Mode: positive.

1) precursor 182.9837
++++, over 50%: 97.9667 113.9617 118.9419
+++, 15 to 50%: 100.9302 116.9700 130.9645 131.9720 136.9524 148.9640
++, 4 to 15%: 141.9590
Likely inorganic or metal-containing ion. Eluted at 750 s.

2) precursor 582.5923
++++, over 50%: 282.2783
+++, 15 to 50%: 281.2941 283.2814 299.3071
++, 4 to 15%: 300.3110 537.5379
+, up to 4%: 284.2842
[M+NH4]+ of C36H72N2O2; probably N-[2-(hexadecanoylamino)ethyl]octadecanamide, CCCCCCCCCCCCCCCCCC(=O)NCCNC(=O)CCCCCCCCCCCCCCC or a near isomer. Eluted at 675 s.
Ranked candidates for C36H72N2O2 [M+NH4]+: N-[2-(hexadecanoylamino)ethyl]octadecanamide, CCCCCCCCCCCCCCCCCC(=O)NCCNC(=O)CCCCCCCCCCCCCCC, p=0.71; not listed, p=0.29
Annotated peaks: 281.2941: C18H37N2+; 282.2783: C18H36NO+; 299.3071: C18H39N2O+; 537.5379: C34H69N2O2+ (loss of C2H7N)

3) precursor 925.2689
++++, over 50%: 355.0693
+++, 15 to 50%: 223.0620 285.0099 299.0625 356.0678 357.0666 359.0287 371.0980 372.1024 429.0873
Likely siloxane background ion. Eluted at 622 s.

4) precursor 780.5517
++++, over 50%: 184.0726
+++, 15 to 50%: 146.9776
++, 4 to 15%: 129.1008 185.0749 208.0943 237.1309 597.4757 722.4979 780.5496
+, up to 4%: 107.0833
Tentative composition C42H80NNaO8P+. Likely class: Glycerophospholipids. Eluted at 344 s.

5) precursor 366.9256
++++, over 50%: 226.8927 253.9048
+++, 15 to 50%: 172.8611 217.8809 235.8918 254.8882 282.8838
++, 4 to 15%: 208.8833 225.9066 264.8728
Likely inorganic or metal-containing ion. Eluted at 744 s.

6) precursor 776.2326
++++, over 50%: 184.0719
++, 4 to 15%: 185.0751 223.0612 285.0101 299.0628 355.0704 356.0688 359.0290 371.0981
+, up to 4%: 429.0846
Likely siloxane background ion. Eluted at 581 s.

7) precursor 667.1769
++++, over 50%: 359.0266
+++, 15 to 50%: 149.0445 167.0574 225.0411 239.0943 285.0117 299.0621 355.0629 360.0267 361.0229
Likely siloxane background ion. Eluted at 557 s.

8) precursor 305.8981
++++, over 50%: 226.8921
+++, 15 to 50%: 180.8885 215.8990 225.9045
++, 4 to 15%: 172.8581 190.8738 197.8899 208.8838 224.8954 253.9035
Likely inorganic or metal-containing ion. Eluted at 746 s.

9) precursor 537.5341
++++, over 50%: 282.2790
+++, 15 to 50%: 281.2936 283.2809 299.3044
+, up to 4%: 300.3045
[M+H]+ of C34H68N2O2; a weak lead is N-[2-(hexadecanoylamino)ethyl]hexadecanamide, CCCCCCCCCCCCCCCC(=O)NCCNC(=O)CCCCCCCCCCCCCCC or something close to it. Likely class: Fatty Acyls. Eluted at 591 s.
Ranked candidates for C34H68N2O2 [M+H]+: N-[2-(hexadecanoylamino)ethyl]hexadecanamide, CCCCCCCCCCCCCCCC(=O)NCCNC(=O)CCCCCCCCCCCCCCC, p=0.68; not listed, p=0.32
Annotated peaks: 281.2936: C18H37N2+; 282.2790: C18H36NO+; 299.3044: C18H39N2O+

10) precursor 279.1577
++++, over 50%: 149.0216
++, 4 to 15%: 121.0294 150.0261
[M+H]+ of C16H22O4; a weak lead is Dibutyl phthalate, CCCCOC(=O)c1ccccc1C(=O)OCCCC or something close to it. Likely class: Benzene and substituted derivatives. Eluted at 408 s.
Ranked candidates for C16H22O4 [M+H]+: Dibutyl phthalate, CCCCOC(=O)c1ccccc1C(=O)OCCCC, p=0.52; Diisobutyl phthalate, CC(C)COC(=O)c1ccccc1C(=O)OCC(C)C, p=0.15; MEHP, CCCCC(CC)COC(=O)c1ccccc1C(=O)O, p=0.03; not listed, p=0.30
Annotated peaks: 121.0294: C7H5O2+; 149.0216: C8H5O3+

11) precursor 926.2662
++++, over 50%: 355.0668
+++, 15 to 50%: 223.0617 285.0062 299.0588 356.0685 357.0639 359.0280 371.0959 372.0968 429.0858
Likely siloxane background ion. Eluted at 623 s.

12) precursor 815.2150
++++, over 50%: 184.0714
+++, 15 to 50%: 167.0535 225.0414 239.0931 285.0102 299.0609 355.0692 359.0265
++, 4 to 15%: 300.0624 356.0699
Likely siloxane background ion. A better scan would help confirm this. Eluted at 602 s.

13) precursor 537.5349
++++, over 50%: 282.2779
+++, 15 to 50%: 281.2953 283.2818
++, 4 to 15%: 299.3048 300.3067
[M+H]+ of C34H68N2O2; a weak lead is N-[2-(hexadecanoylamino)ethyl]hexadecanamide, CCCCCCCCCCCCCCCC(=O)NCCNC(=O)CCCCCCCCCCCCCCC or something close to it. Likely class: Fatty Acyls. Eluted at 675 s.
Ranked candidates for C34H68N2O2 [M+H]+: N-[2-(hexadecanoylamino)ethyl]hexadecanamide, CCCCCCCCCCCCCCCC(=O)NCCNC(=O)CCCCCCCCCCCCCCC, p=0.68; not listed, p=0.32
Annotated peaks: 281.2953: C18H37N2+; 282.2779: C18H36NO+; 299.3048: C18H39N2O+

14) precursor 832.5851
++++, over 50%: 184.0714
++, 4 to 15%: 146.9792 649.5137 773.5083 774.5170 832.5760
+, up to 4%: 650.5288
Tentative composition C46H84NNaO8P+. Likely class: Glycerophospholipids. Eluted at 567 s.
Annotated peaks: 773.5083: C43H75NaO8P+ (loss of C3H9N); 832.5760: C46H84NNaO8P+ precursor

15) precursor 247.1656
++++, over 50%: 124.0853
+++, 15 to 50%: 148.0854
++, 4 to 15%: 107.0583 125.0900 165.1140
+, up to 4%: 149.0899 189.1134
Tentative composition C12H19N6+. Eluted at 729 s.
Annotated peaks: 124.0853: C6H10N3+; 148.0854: C8H10N3+ (loss of C4H9N3); 165.1140: C8H13N4+ (loss of C4H6N2)

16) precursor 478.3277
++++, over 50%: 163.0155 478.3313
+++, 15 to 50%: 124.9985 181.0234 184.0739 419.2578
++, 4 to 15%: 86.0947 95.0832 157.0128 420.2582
C24H49NO6P+; most likely C24H48NO6P as [M+H]+. No structure assigned. Likely class: Glycerophospholipids. Eluted at 733 s.
Annotated peaks: 86.0947: C5H12N+; 124.9985: C2H6O4P+; 163.0155: C5H8O4P+; 419.2578: C21H40O6P+ (loss of C3H9N); 478.3313: C24H49NO6P+ precursor

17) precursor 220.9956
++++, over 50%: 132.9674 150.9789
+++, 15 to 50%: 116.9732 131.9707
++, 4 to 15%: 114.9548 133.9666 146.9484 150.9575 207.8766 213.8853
Likely inorganic or metal-containing ion. Eluted at 745 s.

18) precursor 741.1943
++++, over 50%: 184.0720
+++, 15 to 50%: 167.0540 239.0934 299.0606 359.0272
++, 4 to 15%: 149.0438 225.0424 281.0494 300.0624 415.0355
Likely siloxane background ion. Eluted at 579 s.

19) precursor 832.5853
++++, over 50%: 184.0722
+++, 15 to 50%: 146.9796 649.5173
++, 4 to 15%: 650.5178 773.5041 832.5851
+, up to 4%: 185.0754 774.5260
Tentative composition C46H84NNaO8P+. Likely class: Glycerophospholipids. Eluted at 525 s.
Annotated peaks: 773.5041: C43H75NaO8P+ (loss of C3H9N); 832.5851: C46H84NNaO8P+ precursor

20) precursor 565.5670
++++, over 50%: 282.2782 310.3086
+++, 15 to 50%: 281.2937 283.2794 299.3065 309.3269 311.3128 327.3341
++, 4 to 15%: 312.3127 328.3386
[M+H]+ of C36H72N2O2; probably N-[2-(hexadecanoylamino)ethyl]octadecanamide, CCCCCCCCCCCCCCCCCC(=O)NCCNC(=O)CCCCCCCCCCCCCCC or a near isomer. Likely class: Fatty Acyls. Eluted at 620 s.
Ranked candidates for C36H72N2O2 [M+H]+: N-[2-(hexadecanoylamino)ethyl]octadecanamide, CCCCCCCCCCCCCCCCCC(=O)NCCNC(=O)CCCCCCCCCCCCCCC, p=0.73; not listed, p=0.27
Annotated peaks: 281.2937: C18H37N2+; 282.2782: C18H36NO+; 299.3065: C18H39N2O+; 309.3269: C20H41N2+; 310.3086: C20H40NO+; 327.3341: C20H43N2O+

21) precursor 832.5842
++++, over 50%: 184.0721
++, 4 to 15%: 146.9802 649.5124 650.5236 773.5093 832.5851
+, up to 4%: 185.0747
Tentative composition C46H84NNaO8P+. Likely class: Glycerophospholipids. Eluted at 502 s.
Annotated peaks: 146.9802: C2H5NaO4P+; 773.5093: C43H75NaO8P+ (loss of C3H9N); 832.5851: C46H84NNaO8P+ precursor

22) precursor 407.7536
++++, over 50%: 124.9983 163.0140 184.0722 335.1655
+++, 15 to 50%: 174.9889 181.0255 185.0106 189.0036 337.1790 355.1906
Not annotated. Eluted at 734 s.

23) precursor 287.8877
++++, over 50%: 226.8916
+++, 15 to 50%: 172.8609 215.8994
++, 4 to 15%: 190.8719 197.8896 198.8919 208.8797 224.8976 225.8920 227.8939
Likely inorganic or metal-containing ion. Eluted at 744 s.

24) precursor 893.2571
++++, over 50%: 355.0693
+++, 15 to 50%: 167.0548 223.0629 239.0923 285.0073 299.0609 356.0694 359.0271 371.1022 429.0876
Likely siloxane background ion. Eluted at 602 s.

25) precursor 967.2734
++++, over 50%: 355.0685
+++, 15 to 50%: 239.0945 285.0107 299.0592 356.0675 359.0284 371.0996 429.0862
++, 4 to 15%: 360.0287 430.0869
Likely siloxane background ion. Eluted at 623 s.

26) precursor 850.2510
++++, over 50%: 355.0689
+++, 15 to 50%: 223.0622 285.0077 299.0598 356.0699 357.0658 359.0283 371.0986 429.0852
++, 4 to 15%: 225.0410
Likely siloxane background ion. Eluted at 601 s.

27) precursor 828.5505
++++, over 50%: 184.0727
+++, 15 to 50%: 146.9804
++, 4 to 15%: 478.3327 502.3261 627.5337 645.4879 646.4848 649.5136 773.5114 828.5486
Tentative composition C46H80NNaO8P+. Likely class: Glycerophospholipids. Eluted at 415 s.
Annotated peaks: 146.9804: C2H5NaO4P+; 828.5486: C46H80NNaO8P+ precursor

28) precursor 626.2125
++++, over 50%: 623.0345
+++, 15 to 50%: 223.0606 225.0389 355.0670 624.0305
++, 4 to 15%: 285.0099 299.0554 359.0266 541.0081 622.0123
Likely siloxane background ion. A better scan would help confirm this. Eluted at 595 s.

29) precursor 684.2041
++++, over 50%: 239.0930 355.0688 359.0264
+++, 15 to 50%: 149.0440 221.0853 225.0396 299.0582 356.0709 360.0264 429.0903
Likely siloxane background ion. Eluted at 654 s.

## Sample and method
Acquired on: maXis
Run type: blank
Title: S aureus infection biomarkers
Repository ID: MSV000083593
